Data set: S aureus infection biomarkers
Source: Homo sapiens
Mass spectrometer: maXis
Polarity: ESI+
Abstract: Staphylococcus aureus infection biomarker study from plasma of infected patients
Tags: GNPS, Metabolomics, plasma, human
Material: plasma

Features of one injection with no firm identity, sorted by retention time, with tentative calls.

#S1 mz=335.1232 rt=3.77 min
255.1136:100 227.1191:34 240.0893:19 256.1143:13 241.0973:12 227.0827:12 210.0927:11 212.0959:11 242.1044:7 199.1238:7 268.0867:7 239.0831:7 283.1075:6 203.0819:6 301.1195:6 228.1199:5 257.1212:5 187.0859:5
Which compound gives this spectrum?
Formula candidates: C16H19N2O6+ (score 0.58, explains 84%). The first would be C16H18N2O6 as [M+H]+. Under C16H19N2O6+: main product ions: 255.1136 C15H15N2O2+, 242.1044 C11H16NO5+, 241.0973 C14H13N2O2+, 239.0831 C14H11N2O2+, 227.1191 C14H15N2O+, 227.0827 C13H11N2O2+, 210.0927 C14H12NO+, 203.0819 C11H11N2O2+, 199.1238 C13H15N2+, 187.0859 C11H11N2O+.

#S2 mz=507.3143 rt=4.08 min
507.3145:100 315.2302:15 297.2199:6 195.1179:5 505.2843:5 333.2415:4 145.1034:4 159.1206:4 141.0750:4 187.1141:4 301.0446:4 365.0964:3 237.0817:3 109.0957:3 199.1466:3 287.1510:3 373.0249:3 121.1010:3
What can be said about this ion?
Small ions: 121.1010 C9H13+.

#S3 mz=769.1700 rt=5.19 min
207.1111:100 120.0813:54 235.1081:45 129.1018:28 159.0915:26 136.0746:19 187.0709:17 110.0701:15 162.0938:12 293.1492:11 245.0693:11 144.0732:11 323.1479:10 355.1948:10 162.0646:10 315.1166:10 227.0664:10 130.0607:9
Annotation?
Small ions: 159.0915 C10H11N2+, 120.0813 C8H10N+. Often a marker: 159.0915 (tryptophan immonium), 120.0813 (phenylalanine immonium); isomers are possible.

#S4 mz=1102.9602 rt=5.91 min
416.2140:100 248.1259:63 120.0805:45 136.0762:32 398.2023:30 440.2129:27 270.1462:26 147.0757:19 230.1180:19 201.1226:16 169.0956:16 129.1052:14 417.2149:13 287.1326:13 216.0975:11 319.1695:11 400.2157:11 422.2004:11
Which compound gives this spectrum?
Small ions: 147.0757 C5H11N2O3+, 120.0805 C8H10N+. Often a marker: 120.0805 (phenylalanine immonium); isomers are possible.

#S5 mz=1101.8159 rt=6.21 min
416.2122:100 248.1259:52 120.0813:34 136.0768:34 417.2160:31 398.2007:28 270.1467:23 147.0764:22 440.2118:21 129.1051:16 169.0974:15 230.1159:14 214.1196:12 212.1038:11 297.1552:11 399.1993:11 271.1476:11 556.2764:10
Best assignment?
Small ions: 136.0768 C8H10NO+, 120.0813 C8H10N+. Often a marker: 136.0768 (tyrosine immonium), 120.0813 (phenylalanine immonium); isomers are possible.
